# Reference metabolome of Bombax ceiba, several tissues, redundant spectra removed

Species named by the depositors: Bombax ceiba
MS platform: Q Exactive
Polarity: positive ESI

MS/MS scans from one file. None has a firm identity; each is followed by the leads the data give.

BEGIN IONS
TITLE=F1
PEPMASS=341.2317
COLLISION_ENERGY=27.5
55.0550 884 C4H7+
67.0549 355 C5H7+
79.0548 445 C6H7+
81.0704 610 C6H9+
83.0859 527 C6H11+
93.0703 308 C7H9+
97.1016 956 C7H13+
107.0857 472 C8H11+
123.0806 407 C8H11O+
125.0960 999 C8H13O+
189.1120 396 C9H17O4+ (C10H16O lost)
203.1275 496 C10H19O4+ (C9H14O lost)
291.1954 655 C18H27O3+ (CH6O2 lost)
323.2220 308 C19H31O4+ (H2O lost)
END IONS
Tentatively the lipid FA 18:3;O3 methyl ester (C19H32O5, [M+H]+). Estimated probability 0.52.

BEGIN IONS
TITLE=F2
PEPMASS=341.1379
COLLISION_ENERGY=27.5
137.0595 999 C8H9O2+
174.0675 208 C11H10O2+•
187.0751 497 C12H11O2+ (C8H10O3 lost)
189.0905 212 C12H13O2+ (C8H8O3 lost)
203.0851 152 C16H11+ (C4H10O5 lost)
217.0857 341 C13H13O3+ (C7H8O2 lost)
219.0801 142 C16H11O+ (C4H10O4 lost)
248.0830 188 C17H12O2+•
263.1064 148 C18H15O2+ (C2H6O3 lost)
271.0961 160 C16H15O4+ (C4H6O lost)
279.1008 174
291.1010 346
311.1269 186
323.1272 368 C20H19O4+ (H2O lost)
END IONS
[M+H-H2O]+ of C20H22O6, probably pinoresinol, COc1cc(C2OCC3C(c4ccc(O)c(OC)c4)OCC23)ccc1O. Estimated probability 0.71.
Candidates for C20H22O6 [M+H-H2O]+, with the chance of each: pinoresinol, COc1cc(C2OCC3C(c4ccc(O)c(OC)c4)OCC23)ccc1O: 71%; COc1cc(C2c3cc(O)c(OC)cc3CC3C(O)OCC23)ccc1O: 8%; COc1cc(C2c3cc(O)c(OC)cc3C(O)C3COCC23)ccc1O: 7%; not listed: 14%

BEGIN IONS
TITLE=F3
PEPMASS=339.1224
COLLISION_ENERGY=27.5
97.1016 192
156.1381 410
177.0547 275 C10H9O3+ (C10H10O2 lost)
219.0802 286 C16H11O+ (C4H8O4 lost)
229.0856 197 C14H13O3+ (C6H6O2 lost)
235.0751 238 C16H11O2+ (C4H8O3 lost)
236.0827 223 C16H12O2+•
247.0750 174 C17H11O2+ (C3H8O3 lost)
251.1064 386 C17H15O2+ (C3H4O3 lost)
264.0778 417 C17H12O3+•
279.1010 287 C18H15O3+ (C2H4O2 lost)
307.0959 671
311.1272 760
339.1223 999 precursor
END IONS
Composition C20H19O5+; not identified further. Estimated probability 1.00.

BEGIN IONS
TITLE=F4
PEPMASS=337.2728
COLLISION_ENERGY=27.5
55.0550 371 C4H7+
57.0343 222 C3H5O+
67.0549 770 C5H7+
69.0705 435 C5H9+
79.0548 213 C6H7+
81.0704 743 C6H9+
83.0860 221 C6H11+
91.0546 123 C7H7+
93.0702 192 C7H9+
95.0859 577 C7H11+
109.1014 248 C8H13+
121.1012 122 C9H13+
123.1170 110 C9H15+
337.2730 999 precursor
END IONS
Likely the lipid MG 18:2 (C21H38O4, [M+H-H2O]+). Estimated probability 0.70.

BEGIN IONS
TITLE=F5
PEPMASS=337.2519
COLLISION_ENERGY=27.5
67.0551 717 C5H7+
69.0706 556 C5H9+
81.0705 999 C6H9+
83.0861 350 C6H11+
95.0859 934 C7H11+
105.0702 548 C8H9+
107.0857 489 C8H11+
109.1013 363 C8H13+
112.9999 636
119.0856 523 C9H11+
121.1014 659 C9H13+
123.1170 613 C9H15+
145.1011 466 C11H13+ (C13H20O lost)
197.1321 379 C15H17+ (C9H16O lost)
END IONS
Tentative composition C24H33O+. Estimated probability 0.58.

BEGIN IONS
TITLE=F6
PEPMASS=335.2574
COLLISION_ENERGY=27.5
57.0343 203 C3H5O+
67.0549 655 C5H7+
69.0705 170 C5H9+
79.0548 400 C6H7+
81.0705 732 C6H9+
91.0546 162 C7H7+
93.0703 428 C7H9+
95.0860 617 C7H11+
105.0704 141 C8H9+
107.0857 244 C8H11+
109.1015 273 C8H13+
121.1011 204 C9H13+
135.1168 154 C10H15+
335.2576 999 precursor
END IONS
Tentatively the lipid MG 18:3 (C21H36O4, [M+H-H2O]+). Estimated probability 0.60.

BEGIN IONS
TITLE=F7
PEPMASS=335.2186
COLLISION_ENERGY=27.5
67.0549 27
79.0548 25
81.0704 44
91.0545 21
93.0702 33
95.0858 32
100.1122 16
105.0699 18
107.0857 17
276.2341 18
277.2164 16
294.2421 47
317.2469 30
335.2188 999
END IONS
Small ions: 107.0857 C8H11+, 105.0699 C8H9+, 100.1122 C6H14N+, 95.0858 C7H11+, 93.0702 C7H9+, 91.0545 C7H7+, 81.0704 C6H9+, 79.0548 C6H7+. Often a marker: 91.0545 (benzyl or tropylium); isomers are possible.

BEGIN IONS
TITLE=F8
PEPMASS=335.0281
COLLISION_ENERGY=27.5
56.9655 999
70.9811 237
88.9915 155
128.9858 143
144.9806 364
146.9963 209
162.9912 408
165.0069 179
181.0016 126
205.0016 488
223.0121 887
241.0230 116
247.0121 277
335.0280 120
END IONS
Probably not a sample metabolite as such: calcium adduct ion, CaC10H15O10+. Estimated probability 0.63.

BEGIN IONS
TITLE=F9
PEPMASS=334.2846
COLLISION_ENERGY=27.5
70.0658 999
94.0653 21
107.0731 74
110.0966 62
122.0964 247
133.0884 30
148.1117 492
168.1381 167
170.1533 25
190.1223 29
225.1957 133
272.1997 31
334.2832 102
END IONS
Small ions: 168.1381 C10H18NO+, 122.0964 C8H12N+, 110.0966 C7H12N+, 70.0658 C4H8N+. Often a marker: 70.0658 (proline immonium); isomers are possible.

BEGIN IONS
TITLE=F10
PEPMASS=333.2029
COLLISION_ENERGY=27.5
55.0549 10 C4H7+
57.0343 11 C3H5O+
67.0551 23 C5H7+
79.0547 24 C6H7+
81.0705 25 C6H9+
91.0546 17 C7H7+
93.0702 25 C7H9+
95.0857 14 C7H11+
98.9846 32
105.0701 28 C8H9+
107.0858 17 C8H11+
119.0854 14 C9H11+
133.1011 14 C10H13+
333.2032 999 precursor
END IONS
C18H30NaO4+; most likely C18H30O4 as [M+Na]+. No structure assigned. Estimated probability 0.89.

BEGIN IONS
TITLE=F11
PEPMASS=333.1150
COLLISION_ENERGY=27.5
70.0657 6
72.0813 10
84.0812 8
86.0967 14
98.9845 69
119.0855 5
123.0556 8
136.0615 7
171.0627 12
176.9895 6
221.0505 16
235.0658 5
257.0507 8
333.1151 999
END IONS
Neutral losses: C6H10O5 to 171.0627. Small ions: 136.0615 C5H6N5+, 123.0556 C6H7N2O+, 119.0855 C9H11+, 86.0967 C5H12N+, 84.0812 C5H10N+, 72.0813 C4H10N+, 70.0657 C4H8N+. Often a marker: 86.0967 (leucine or isoleucine immonium); isomers are possible.

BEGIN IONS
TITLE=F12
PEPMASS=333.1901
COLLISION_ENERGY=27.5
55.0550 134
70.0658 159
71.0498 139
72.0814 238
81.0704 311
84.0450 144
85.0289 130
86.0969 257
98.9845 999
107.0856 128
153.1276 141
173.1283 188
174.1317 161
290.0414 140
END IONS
Neutral losses: C6H12O6 to 153.1276. Small ions: 173.1283 C8H17N2O2+, 153.1276 C10H17O+, 107.0856 C8H11+, 86.0969 C5H12N+, 85.0289 C4H5O2+, 84.0450 C4H6NO+, 81.0704 C6H9+, 72.0814 C4H10N+. Often a marker: 86.0969 (leucine or isoleucine immonium); isomers are possible.

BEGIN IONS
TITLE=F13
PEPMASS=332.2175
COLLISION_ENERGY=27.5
60.0452 214 C2H6NO+
69.9373 26
70.0658 23
86.0969 824 C5H12N+
87.0558 147 C3H7N2O+
98.9845 110
128.1070 89 C7H14NO+
132.1020 46 C6H14NO2+
156.1386 20
173.1283 999 C8H17N2O2+ (C7H13NO3 lost)
201.1232 228 C9H17N2O3+ (C6H13NO2 lost)
314.2426 20
END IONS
[M+H]+ of C15H29N3O5; a weak lead is Ser-Ile-Leu, CCC(C)C(NC(=O)C(N)CO)C(=O)NC(CC(C)C)C(=O)O or something close to it. Estimated probability 0.51.
Candidates for C15H29N3O5 [M+H]+, with the chance of each: Ser-Ile-Ile, CCC(C)C(NC(=O)C(NC(=O)C(N)CO)C(C)CC)C(=O)O: 16%; Ser-Ile-Leu, CCC(C)C(NC(=O)C(N)CO)C(=O)NC(CC(C)C)C(=O)O: 10%; Ser-Leu-Leu, CC(C)CC(NC(=O)C(CC(C)C)NC(=O)C(N)CO)C(=O)O: 4%; Ser-Leu-Ile, CCC(C)C(NC(=O)C(CC(C)C)NC(=O)C(N)CO)C(=O)O: 4%; not listed: 66%

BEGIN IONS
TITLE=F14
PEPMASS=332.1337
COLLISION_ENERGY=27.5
61.0292 24
69.0342 61 C4H5O+
85.0289 62 C4H5O2+
97.0288 28
106.0654 47 C7H8N+
108.0810 999 C7H10N+
123.0678 46
124.0758 156 C7H10NO+
134.0599 104 C8H8NO+ (C6H14O7 lost)
136.0756 150 C8H10NO+ (C6H12O7 lost)
152.0704 650 C8H10NO2+ (C6H12O6 lost)
170.0809 72 C8H12NO3+ (C6H10O5 lost)
314.1228 480 C14H20NO7+ (H2O lost)
332.1335 644 precursor
END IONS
[M+H]+ of C14H21NO8; a weak lead is Pyridoxine + O-Hex, Cc1ncc(COC2OC(CO)C(O)C(O)C2O)c(CO)c1O or something close to it. Likely class: Pyridines and derivatives. Estimated probability 0.68.
Candidates for C14H21NO8 [M+H]+, with the chance of each: Pyridoxine + O-Hex, Cc1ncc(COC2OC(CO)C(O)C(O)C2O)c(CO)c1O: 24%; Cc1ncc(COCC2OC(O)C(O)C(O)C2O)c(CO)c1O: 6%; Cc1ncc(COC2(CO)OC(CO)C(O)C2O)c(CO)c1O: 4%; not listed: 66%

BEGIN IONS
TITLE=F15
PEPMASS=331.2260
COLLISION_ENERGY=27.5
79.0548 85 C6H7+
81.0704 76 C6H9+
83.0496 44 C5H7O+
93.0703 37
97.0651 999 C6H9O+
98.9845 55
105.0702 34
107.0857 36
109.0650 823 C7H9O+
123.0805 89 C8H11O+
145.1010 39
295.2057 34
313.2166 31
331.2261 633 precursor
END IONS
Likely 21-hydroxyprogesterone64-85-7, CC12CCC(=O)C=C1CCC1C2CCC2(C)C(C(=O)CO)CCC12 or a close isomer (C21H30O3, [M+H]+). Likely class: Steroids and steroid derivatives. Estimated probability 0.87.
Candidates for C21H30O3 [M+H]+, with the chance of each: 21-hydroxyprogesterone64-85-7, CC12CCC(=O)C=C1CCC1C2CCC2(C)C(C(=O)CO)CCC12: 50%; 16alpha-hydroxyprogesterone, CC(=O)C1C(O)CC2C3CCC4=CC(=O)CCC4(C)C3CCC21C: 15%; hydroxyprogesterone, CC(=O)C1(O)CCC2C3CCC4=CC(=O)CCC4(C)C3CCC21C: 7%; CC12CCC(=O)C=C1CCC1C2CCC2(C)C1CCC21OC1(C)O: 6%; CCC12CCC3C(CCC4=CC(=O)CCC43C)C1CCC2C(=O)O: 4%; not listed: 18%

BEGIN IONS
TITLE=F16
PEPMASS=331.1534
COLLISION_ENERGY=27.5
91.0546 339 C7H7+
98.9845 708
119.0493 194 C8H7O+
137.0595 964 C8H9O2+ (C11H14O3 lost)
151.0751 999 C9H11O2+ (C10H12O3 lost)
161.0596 199 C10H9O2+ (C9H14O3 lost)
163.0752 200 C10H11O2+ (C9H12O3 lost)
189.0908 409 C12H13O2+ (C7H10O3 lost)
195.0802 296 C14H11O+ (C5H12O4 lost)
227.1061 369 C15H15O2+ (C4H8O3 lost)
253.1219 206 C17H17O2+ (C2H6O3 lost)
255.1014 369 C16H15O3+ (C3H8O2 lost)
285.1109 224
287.1273 504 C17H19O4+ (C2H4O lost)
END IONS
C19H23O5+; most likely C19H22O5 as [M+H]+. No structure assigned. Estimated probability 0.86.

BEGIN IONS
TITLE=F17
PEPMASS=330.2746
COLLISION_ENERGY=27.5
69.0705 133 C5H9+
72.0815 138 C4H10N+
81.0704 84 C6H9+
98.9845 779
100.0761 86 C5H10NO+
126.0913 218 C7H12NO+
128.1069 522 C7H14NO+
142.1225 228 C8H16NO+ (C9H20N2O2 lost)
154.1224 319 C9H16NO+ (C8H20N2O2 lost)
172.1330 363 C9H18NO2+ (C8H18N2O lost)
199.1801 106 C11H23N2O+ (C6H13NO2 lost)
216.2066 298 C11H26N3O+ (C6H10O2 lost)
312.2641 144 C17H34N3O2+ (H2O lost)
330.2746 999 precursor
END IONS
C17H36N3O3+; most likely C17H35N3O3 as [M+H]+. No structure assigned. Estimated probability 0.93.

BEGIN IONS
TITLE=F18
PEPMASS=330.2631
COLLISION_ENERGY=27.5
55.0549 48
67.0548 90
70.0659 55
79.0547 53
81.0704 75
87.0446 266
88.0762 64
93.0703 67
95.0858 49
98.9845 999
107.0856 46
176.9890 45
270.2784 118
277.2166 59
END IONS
C18H36NO4+; most likely C18H32O4 as [M+NH4]+. No structure assigned. Some main peaks are unassigned, so the spectrum may be mixed.

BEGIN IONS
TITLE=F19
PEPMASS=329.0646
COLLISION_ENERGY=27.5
98.9845 203
121.0285 28 C7H5O2+
137.0233 36 C7H5O3+ (C10H8O4 lost)
149.0232 36 C8H5O3+ (C9H8O4 lost)
156.1382 36
161.0231 23 C9H5O3+ (C8H8O4 lost)
167.0337 80 C8H7O4+ (C9H6O3 lost)
195.0286 42 C9H7O5+ (C8H6O2 lost)
283.0597 123 C16H11O5+ (CH2O2 lost)
286.0466 44
299.0546 106 C16H11O6+ (CH2O lost)
300.0623 145
311.0545 83 C17H11O6+ (H2O lost)
329.0649 999 precursor
END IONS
C17H13O7+; most likely C17H12O7 as [M+H]+. No structure assigned. Estimated probability 0.93.

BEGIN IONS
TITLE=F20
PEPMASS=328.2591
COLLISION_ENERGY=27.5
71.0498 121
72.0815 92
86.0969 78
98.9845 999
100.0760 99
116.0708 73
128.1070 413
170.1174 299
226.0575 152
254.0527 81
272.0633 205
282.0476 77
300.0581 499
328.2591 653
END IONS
Small ions: 170.1174 C9H16NO2+, 128.1070 C7H14NO+, 116.0708 C5H10NO2+, 100.0760 C5H10NO+, 86.0969 C5H12N+.

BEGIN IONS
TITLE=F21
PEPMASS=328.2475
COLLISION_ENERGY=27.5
55.0550 440 C4H7+
67.0550 126 C5H7+
69.0705 110 C5H9+
79.0548 251 C6H7+
81.0704 143 C6H9+
83.0861 268 C6H11+
91.0545 96 C7H7+
97.1015 561 C7H13+
98.9845 999
105.0700 121 C8H9+
107.0858 633 C8H11+
125.0961 497 C8H13O+
189.1120 717 C9H17O4+ (C9H17N lost)
275.2003 462 C18H27O2+ (2 H2O + NH3 lost)
END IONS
Composition C18H34NO4+; not identified further. Estimated probability 0.93.

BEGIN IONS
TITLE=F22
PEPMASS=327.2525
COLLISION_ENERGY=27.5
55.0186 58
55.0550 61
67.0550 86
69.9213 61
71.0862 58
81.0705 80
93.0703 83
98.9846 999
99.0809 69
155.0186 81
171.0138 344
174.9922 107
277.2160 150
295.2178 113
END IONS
Tentative composition C19H35O4+. Some main peaks are unassigned, so the spectrum may be mixed.

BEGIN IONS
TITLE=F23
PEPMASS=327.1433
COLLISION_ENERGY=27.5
69.0342 102 C4H5O+
81.0704 101 C6H9+
83.0497 84 C5H7O+
93.0703 227 C7H9+
95.0859 136 C7H11+
98.9845 999
111.0807 87 C7H11O+
139.0753 109 C8H11O2+ (C8H12O5 lost)
174.9919 123
195.1378 177 C12H19O2+ (C4H4O5 lost)
241.1431 281 C13H21O4+ (C3H2O3 lost)
299.0545 98
309.1331 159 C16H21O6+ (H2O lost)
327.1452 132 precursor
END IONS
Tentative composition C16H23O7+. Estimated probability 0.63.

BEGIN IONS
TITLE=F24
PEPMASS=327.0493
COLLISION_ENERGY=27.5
98.9845 57
107.0130 41
169.0647 28
197.0594 145 C13H9O2+ (C4H2O5 lost)
225.0543 339 C14H9O3+ (C3H2O4 lost)
229.0493 27
243.0650 65 C14H11O4+ (C3O3 lost)
253.0492 174 C15H9O4+ (C2H2O3 lost)
257.0441 37
271.0597 407 C15H11O5+ (C2O2 lost)
281.0440 142 C16H9O5+ (CH2O2 lost)
299.0544 999 C16H11O6+ (CO lost)
300.0578 33
327.0493 861 precursor
END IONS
C17H11O7+; most likely C17H10O7 as [M+H]+. No structure assigned. Estimated probability 0.85.
Candidates for C17H10O7 [M+H]+, with the chance of each: O=c1c2c(O)c(O)ccc2oc2cc3c(c(O)c12)C1C=COC1O3 (in silico): 5%; O=c1c2c(O)cc(O)cc2oc2cc3c(c(O)c12)C1C=COC1O3 (in silico): 5%; not listed: 90%

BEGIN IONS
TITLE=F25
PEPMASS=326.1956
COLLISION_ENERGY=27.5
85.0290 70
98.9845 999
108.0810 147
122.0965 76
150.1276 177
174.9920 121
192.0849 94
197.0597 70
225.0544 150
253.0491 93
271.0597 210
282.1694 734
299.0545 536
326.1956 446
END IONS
Small ions: 150.1276 C10H16N+, 122.0965 C8H12N+, 108.0810 C7H10N+, 85.0290 C4H5O2+.

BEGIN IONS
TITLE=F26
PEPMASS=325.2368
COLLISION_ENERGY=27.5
55.0550 704 C4H7+
67.0549 601 C5H7+
79.0548 447 C6H7+
81.0705 492 C6H9+
83.0861 400 C6H11+
91.0548 376 C7H7+
93.0704 519 C7H9+
95.0496 828 C6H7O+
105.0702 417 C8H9+
107.0857 386 C8H11+
119.0857 409 C9H11+
163.1116 465 C11H15O+ (C8H18O3 lost)
275.2006 361 C18H27O2+ (CH6O2 lost)
293.2108 999 C18H29O3+ (CH4O lost)
END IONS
Tentatively the lipid FA 18:3;O2 methyl ester (C19H32O4, [M+H]+). Estimated probability 0.59.

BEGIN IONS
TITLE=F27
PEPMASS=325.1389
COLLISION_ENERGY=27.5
55.0186 26
69.0342 150 C4H5O+
71.0498 44 C4H7O+
81.0341 163 C5H5O+
99.0444 61 C5H7O2+
118.0653 54 C8H8N+
145.0760 73 C9H9N2+ (C6H12O6 lost)
147.0916 80 C9H11N2+ (C6H10O6 lost)
173.0709 116 C10H9N2O+ (C5H12O5 lost)
175.0865 64 C10H11N2O+ (C5H10O5 lost)
191.0813 999 C10H11N2O2+ from *n1c(=O)c(=O)[nH]c2cc(C)c(C)cc21
192.0844 29
307.1284 306 C15H19N2O5+ (H2O lost)
325.1389 198 precursor
END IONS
[M+H]+ of C15H20N2O6, probably Quinoxalinedione + 2Methyl +, Cc1cc2[nH]c(=O)c(=O)n(CC(O)C(O)C(O)CO)c2cc1C. Estimated probability 0.83.
Candidates for C15H20N2O6 [M+H]+, with the chance of each: Quinoxalinedione + 2Methyl +, Cc1cc2[nH]c(=O)c(=O)n(CC(O)C(O)C(O)CO)c2cc1C: 83%; not listed: 17%

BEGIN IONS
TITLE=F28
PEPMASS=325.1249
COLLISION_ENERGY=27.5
57.0343 90 C3H5O+
85.0290 88 C4H5O2+
121.0510 154 C5H5N4+
125.0694 115
126.0536 140 C4H6N4O+•
136.0619 272 C5H6N5+ (C7H11NO5 lost)
148.0618 299 C6H6N5+ (C6H11NO5 lost)
151.0614 102 C6H7N4O+ (C6H10N2O4 lost)
153.0642 189
165.0881 158
166.0727 116 C6H8N5O+ (C6H9NO4 lost)
176.0565 184
193.0831 999 C7H9N6O+ (C5H8O4 lost)
325.1258 131 precursor
END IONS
C12H17N6O5+; most likely C12H16N6O5 as [M+H]+. No structure assigned. Estimated probability 0.85.

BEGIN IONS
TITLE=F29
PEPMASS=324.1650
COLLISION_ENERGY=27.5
57.0343 201 C3H5O+
71.0498 426 C4H7O+
81.0704 175 C6H9+
115.0391 350 C5H7O3+
129.0181 201 C5H5O4+ (C8H21NO4 lost)
139.1117 176 C9H15O+ (C4H11NO7 lost)
143.0338 343 C6H7O4+ (C7H19NO4 lost)
157.0130 361 C6H5O5+ (C7H21NO3 lost)
161.0444 253 C6H9O5+ (C7H17NO3 lost)
189.0393 999
207.0501 189 C7H11O7+ (C6H15NO lost)
253.1070 262 C13H17O5+ (H9NO3 lost)
271.1172 333 C13H19O6+ (2 H2O + NH3 lost)
289.1270 175
END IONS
Tentative composition C13H26NO8+. This spectrum alone may not be enough to confirm it. Estimated probability 0.72.
